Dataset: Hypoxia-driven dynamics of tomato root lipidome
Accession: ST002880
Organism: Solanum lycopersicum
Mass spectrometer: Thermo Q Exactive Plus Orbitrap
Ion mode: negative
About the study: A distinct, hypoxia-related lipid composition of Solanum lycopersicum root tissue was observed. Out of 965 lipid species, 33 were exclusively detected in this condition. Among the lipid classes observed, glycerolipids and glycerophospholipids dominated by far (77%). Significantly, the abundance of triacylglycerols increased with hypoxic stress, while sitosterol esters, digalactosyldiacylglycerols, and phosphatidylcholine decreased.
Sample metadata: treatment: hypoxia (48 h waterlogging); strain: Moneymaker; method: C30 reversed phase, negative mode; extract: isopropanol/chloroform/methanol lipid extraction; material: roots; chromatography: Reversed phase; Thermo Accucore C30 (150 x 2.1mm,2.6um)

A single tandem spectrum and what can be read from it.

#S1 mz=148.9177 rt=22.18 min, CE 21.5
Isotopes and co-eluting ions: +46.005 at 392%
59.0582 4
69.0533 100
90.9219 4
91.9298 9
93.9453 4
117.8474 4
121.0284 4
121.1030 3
Likely inorganic or metal-containing ion. A better scan would help confirm this. Confidence 0.78.
